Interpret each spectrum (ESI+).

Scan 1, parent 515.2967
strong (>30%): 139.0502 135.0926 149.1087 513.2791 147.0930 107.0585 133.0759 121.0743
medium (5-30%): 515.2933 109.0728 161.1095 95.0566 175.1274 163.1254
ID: Low-mass fragments fit 139.0502 C6H7N2O2+, 133.0759 C8H9N2+. Formula: undetermined. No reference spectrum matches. tR 234 s.

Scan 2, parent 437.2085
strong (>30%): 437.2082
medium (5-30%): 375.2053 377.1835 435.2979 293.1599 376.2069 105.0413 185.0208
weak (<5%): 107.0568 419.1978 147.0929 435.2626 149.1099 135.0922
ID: Losses from the precursor: H2O to 419.1978. Formula: undetermined. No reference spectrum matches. tR 222 s.

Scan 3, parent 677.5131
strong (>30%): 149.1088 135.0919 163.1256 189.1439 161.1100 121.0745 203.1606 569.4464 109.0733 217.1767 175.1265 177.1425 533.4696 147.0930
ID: Low-mass fragments fit 135.0919 C8H11N2+. Formula: undetermined. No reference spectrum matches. tR 237 s.

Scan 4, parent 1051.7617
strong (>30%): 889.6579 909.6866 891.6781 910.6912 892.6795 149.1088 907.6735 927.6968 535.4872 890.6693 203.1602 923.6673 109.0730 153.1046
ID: Formula: undetermined. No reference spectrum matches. tR 239 s.

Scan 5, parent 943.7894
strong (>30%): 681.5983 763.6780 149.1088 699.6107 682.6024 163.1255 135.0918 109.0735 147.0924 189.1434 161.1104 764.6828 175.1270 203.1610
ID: Low-mass fragments fit 135.0918 C8H11N2+. Formula: undetermined. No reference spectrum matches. tR 244 s.

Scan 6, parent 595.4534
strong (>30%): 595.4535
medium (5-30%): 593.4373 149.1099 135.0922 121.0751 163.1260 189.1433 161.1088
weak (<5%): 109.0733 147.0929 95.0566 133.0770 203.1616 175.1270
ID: Low-mass fragments fit 135.0922 C8H11N2+. Formula: undetermined. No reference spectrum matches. tR 232 s.

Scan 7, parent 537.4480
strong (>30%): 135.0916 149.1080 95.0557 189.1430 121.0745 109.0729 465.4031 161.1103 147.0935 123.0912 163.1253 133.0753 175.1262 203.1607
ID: Low-mass fragments fit 135.0916 C8H11N2+, 133.0753 C8H9N2+, 123.0912 C7H11N2+. Formula: undetermined. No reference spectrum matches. tR 225 s.

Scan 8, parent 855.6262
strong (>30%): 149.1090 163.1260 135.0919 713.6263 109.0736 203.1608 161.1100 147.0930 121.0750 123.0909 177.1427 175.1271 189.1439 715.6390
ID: Low-mass fragments fit 135.0919 C8H11N2+, 123.0909 C7H11N2+. Formula: undetermined. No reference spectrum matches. tR 265 s.

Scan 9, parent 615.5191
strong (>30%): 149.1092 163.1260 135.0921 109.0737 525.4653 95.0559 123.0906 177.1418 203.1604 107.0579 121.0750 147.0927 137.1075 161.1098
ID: Low-mass fragments fit 137.1075 C8H13N2+, 135.0921 C8H11N2+. Formula: undetermined. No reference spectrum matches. tR 254 s.

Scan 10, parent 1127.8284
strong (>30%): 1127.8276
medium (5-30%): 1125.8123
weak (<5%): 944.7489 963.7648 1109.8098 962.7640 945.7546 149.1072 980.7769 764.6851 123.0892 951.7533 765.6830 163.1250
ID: Tentative composition C72H112NaO8+. tR 257 s.

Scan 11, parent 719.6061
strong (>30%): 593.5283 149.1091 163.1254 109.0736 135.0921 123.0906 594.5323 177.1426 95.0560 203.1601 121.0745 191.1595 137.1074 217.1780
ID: Low-mass fragments fit 137.1074 C8H13N2+, 135.0921 C8H11N2+. Formula: undetermined. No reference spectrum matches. tR 243 s.

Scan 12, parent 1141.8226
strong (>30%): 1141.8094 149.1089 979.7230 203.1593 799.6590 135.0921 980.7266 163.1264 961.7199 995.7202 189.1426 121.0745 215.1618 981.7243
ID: Low-mass fragments fit 135.0921 C8H11N2+. Formula: undetermined. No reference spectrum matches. tR 251 s.

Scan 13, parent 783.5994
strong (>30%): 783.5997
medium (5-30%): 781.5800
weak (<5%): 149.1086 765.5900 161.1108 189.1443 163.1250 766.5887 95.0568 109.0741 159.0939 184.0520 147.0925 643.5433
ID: Losses from the precursor: H2O to 765.5900. Formula: undetermined. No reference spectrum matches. tR 225 s.

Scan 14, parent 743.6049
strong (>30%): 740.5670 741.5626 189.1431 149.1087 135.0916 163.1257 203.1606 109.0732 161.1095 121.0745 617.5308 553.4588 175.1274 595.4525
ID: Low-mass fragments fit 135.0916 C8H11N2+. Formula: undetermined. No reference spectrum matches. tR 224 s.

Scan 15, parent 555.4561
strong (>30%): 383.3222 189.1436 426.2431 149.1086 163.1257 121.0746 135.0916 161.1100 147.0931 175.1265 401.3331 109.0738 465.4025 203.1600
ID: Low-mass fragments fit 135.0916 C8H11N2+. Formula: undetermined. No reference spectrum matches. tR 224 s.

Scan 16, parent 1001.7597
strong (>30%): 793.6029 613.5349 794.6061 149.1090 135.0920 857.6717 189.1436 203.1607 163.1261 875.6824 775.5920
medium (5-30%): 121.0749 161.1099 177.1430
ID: Low-mass fragments fit 135.0920 C8H11N2+. Formula: undetermined. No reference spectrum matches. tR 264 s.

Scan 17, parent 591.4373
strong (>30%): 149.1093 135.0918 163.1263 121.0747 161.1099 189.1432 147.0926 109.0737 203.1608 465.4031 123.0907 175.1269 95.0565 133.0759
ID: Low-mass fragments fit 135.0918 C8H11N2+, 133.0759 C8H9N2+. Formula: undetermined. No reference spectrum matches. tR 234 s.

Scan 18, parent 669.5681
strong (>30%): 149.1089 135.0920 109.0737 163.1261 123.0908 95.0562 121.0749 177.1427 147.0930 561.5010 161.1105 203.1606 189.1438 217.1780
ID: Low-mass fragments fit 135.0920 C8H11N2+. Formula: undetermined. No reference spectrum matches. tR 273 s.

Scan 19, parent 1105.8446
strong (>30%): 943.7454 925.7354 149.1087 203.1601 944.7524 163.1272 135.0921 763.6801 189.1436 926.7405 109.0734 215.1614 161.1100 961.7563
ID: Low-mass fragments fit 135.0921 C8H11N2+. Formula: undetermined. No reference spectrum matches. tR 245 s.

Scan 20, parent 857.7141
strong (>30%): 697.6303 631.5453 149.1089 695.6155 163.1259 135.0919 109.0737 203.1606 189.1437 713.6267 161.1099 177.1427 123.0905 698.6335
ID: Low-mass fragments fit 135.0919 C8H11N2+. Formula: undetermined. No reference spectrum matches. tR 258 s.

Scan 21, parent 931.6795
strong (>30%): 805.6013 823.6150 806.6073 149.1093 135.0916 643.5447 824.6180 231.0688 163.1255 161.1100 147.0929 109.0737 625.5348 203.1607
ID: Low-mass fragments fit 135.0916 C8H11N2+. Formula: undetermined. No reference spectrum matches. tR 258 s.

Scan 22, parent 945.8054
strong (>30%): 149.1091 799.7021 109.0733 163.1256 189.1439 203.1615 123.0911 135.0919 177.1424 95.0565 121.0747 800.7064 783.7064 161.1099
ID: Low-mass fragments fit 135.0919 C8H11N2+, 123.0911 C7H11N2+. Formula: undetermined. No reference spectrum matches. tR 269 s.

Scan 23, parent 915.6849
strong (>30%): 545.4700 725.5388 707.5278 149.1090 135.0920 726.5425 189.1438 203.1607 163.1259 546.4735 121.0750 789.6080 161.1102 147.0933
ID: Low-mass fragments fit 135.0920 C8H11N2+. Formula: undetermined. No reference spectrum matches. tR 264 s.

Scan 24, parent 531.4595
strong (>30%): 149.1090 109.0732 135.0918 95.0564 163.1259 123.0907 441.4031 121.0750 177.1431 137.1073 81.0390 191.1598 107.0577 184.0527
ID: Low-mass fragments fit 137.1073 C8H13N2+, 135.0918 C8H11N2+. Formula: undetermined. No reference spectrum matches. tR 247 s.

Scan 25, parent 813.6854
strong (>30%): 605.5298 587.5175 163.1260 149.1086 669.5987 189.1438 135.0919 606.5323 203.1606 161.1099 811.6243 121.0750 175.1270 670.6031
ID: Low-mass fragments fit 135.0919 C8H11N2+. Formula: undetermined. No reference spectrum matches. tR 235 s.

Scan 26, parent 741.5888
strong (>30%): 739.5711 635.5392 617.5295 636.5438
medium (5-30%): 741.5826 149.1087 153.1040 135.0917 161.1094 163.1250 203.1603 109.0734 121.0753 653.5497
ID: Low-mass fragments fit 135.0917 C8H11N2+, 121.0753 C7H9N2+. Formula: undetermined. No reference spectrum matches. tR 236 s.

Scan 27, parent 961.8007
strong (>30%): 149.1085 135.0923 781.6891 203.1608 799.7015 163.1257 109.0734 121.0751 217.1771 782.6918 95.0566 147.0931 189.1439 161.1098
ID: Formula: undetermined. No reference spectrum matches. tR 241 s.

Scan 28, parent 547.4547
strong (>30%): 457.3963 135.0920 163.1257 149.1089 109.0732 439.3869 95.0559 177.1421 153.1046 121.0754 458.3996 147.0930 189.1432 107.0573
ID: Low-mass fragments fit 135.0920 C8H11N2+, 121.0754 C7H9N2+. Formula: undetermined. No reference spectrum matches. tR 226 s.

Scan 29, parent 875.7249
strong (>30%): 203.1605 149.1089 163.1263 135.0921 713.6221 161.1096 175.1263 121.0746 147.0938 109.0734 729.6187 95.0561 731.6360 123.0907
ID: Low-mass fragments fit 135.0921 C8H11N2+. Formula: undetermined. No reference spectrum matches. tR 239 s.

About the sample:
Source: Gymnopilus ventricosus
Instrument: impact HD
Extract: methanol
Setting: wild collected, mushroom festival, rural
Material: mushroom fruiting body tissue
Title: Mount Pisgah Mushrooms 2019 Samples
Accession: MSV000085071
